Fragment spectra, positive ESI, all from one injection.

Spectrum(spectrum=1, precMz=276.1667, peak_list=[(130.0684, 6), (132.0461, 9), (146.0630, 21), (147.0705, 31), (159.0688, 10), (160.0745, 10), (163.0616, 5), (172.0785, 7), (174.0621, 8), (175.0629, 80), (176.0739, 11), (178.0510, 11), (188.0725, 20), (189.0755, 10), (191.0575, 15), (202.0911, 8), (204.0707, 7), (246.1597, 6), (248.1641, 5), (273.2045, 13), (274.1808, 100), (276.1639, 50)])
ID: Likely calcium adduct ion: CaC15H26NO+. Retention 3.9 min.

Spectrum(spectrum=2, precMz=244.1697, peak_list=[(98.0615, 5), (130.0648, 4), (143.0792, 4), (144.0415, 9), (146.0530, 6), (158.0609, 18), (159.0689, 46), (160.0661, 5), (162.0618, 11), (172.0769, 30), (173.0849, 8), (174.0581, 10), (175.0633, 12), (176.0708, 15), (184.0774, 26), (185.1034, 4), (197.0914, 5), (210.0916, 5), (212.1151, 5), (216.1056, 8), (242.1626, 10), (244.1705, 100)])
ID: C16H22NO+; most likely C16H21NO as [M+H]+. No structure assigned. Retention 3.4 min.

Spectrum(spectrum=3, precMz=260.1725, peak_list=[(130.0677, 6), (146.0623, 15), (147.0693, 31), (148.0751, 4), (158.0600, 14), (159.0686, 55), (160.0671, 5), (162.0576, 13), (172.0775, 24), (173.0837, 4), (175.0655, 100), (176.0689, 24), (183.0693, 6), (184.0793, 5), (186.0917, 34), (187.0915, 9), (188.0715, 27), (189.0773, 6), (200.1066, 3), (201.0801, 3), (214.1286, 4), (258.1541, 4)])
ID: Likely calcium adduct ion: CaC15H26N+. Retention 3.5 min.

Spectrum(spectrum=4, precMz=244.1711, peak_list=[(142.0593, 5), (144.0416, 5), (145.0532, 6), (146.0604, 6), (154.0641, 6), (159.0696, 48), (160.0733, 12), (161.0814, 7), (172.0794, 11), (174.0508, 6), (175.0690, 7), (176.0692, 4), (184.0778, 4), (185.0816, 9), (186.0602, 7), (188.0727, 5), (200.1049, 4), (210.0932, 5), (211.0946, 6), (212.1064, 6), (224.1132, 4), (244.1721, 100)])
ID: C16H22NO+; most likely C16H21NO as [M+H]+. No structure assigned. Retention 3.3 min.

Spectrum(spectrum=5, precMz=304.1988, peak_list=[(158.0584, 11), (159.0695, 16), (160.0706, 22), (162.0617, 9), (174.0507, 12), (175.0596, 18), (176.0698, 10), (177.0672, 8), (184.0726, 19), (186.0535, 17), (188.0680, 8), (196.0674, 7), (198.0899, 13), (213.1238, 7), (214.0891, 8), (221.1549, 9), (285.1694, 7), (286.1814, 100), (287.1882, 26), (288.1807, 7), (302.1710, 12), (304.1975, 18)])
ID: Likely calcium adduct ion: CaC17H30NO+. Retention 3.9 min.

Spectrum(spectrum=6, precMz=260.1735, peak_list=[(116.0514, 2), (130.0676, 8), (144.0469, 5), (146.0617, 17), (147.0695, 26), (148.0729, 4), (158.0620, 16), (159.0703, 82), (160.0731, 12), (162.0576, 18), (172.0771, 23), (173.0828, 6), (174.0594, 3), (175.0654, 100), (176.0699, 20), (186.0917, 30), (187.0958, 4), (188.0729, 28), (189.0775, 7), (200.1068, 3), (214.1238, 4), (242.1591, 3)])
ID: Likely calcium adduct ion: CaC15H26N+. Retention 3.9 min.

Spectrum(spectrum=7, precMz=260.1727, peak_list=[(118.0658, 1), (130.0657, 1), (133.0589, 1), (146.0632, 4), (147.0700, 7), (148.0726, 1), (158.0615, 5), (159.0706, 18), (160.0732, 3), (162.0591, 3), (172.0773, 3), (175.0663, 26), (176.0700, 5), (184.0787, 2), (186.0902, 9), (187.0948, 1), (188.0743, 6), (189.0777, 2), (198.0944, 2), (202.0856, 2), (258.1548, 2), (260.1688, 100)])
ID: Likely calcium adduct ion: CaC15H26N+. Retention 3.6 min.

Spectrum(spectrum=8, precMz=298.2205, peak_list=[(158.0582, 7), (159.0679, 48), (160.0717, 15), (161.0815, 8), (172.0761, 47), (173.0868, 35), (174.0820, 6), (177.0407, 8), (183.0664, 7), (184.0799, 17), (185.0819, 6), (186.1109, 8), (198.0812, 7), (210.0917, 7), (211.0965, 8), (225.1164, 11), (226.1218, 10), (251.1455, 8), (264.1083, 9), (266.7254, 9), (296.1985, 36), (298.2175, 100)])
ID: Ion formula probably C20H28NO+. This scan alone may not settle the call. Retention 4.1 min.

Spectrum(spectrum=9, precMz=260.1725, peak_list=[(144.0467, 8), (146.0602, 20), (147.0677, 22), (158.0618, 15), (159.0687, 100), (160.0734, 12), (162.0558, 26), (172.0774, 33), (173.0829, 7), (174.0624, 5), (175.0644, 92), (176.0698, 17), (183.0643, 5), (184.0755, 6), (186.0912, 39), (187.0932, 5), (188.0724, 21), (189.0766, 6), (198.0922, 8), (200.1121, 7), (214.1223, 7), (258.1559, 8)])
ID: Likely calcium adduct ion: CaC15H26N+. Retention 3.8 min.

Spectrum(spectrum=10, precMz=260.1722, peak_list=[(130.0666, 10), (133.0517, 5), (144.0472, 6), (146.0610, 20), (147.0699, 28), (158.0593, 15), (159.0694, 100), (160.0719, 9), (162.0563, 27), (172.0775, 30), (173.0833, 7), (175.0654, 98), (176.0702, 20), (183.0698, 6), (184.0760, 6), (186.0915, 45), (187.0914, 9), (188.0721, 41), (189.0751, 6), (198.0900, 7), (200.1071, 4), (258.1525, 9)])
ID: Likely calcium adduct ion: CaC15H26N+. Retention 3.7 min.

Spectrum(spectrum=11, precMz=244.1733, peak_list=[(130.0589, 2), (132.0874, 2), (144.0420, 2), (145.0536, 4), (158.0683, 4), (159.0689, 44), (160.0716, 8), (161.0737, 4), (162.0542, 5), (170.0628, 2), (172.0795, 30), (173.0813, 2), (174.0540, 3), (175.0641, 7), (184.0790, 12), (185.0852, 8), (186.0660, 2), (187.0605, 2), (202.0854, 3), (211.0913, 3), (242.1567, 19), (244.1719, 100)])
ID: HHQ, CCCCCCCc1cc(=O)c2ccccc2[nH]1; C16H21NO, [M+H]+. No standard was run. Retention 3.6 min.

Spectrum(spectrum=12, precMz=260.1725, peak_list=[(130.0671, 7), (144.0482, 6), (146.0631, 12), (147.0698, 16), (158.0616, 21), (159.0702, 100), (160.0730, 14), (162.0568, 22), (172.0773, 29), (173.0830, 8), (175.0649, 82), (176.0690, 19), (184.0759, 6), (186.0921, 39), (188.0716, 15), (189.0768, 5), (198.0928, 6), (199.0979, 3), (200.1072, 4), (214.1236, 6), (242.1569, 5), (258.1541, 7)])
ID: Likely calcium adduct ion: CaC15H26N+. Retention 3.8 min.

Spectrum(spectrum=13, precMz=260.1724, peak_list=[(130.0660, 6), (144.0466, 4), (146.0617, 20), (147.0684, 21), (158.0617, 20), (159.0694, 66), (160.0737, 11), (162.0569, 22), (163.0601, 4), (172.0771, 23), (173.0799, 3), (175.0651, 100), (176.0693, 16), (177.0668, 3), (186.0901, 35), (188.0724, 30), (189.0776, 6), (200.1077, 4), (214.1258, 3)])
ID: Likely calcium adduct ion: CaC15H26N+. Retention 3.9 min.

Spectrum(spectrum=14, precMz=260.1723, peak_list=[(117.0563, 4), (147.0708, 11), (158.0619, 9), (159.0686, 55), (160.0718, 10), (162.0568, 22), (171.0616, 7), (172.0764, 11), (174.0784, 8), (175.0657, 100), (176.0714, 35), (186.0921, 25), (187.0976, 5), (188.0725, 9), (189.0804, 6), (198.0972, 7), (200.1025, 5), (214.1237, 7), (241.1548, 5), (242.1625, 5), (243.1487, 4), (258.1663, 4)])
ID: Likely calcium adduct ion: CaC15H26N+. This scan alone may not settle the call. Retention 3.3 min.

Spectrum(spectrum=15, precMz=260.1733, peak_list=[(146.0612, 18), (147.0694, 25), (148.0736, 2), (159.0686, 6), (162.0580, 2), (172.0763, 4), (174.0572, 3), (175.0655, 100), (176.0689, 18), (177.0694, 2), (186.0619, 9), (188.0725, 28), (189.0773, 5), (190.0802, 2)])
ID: Likely calcium adduct ion: CaC15H26N+. This scan alone may not settle the call. Retention 4.1 min.

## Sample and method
Organism or sample type: Pseudomonas aeruginosa
Mass spectrometer: microTOF LC
Sample: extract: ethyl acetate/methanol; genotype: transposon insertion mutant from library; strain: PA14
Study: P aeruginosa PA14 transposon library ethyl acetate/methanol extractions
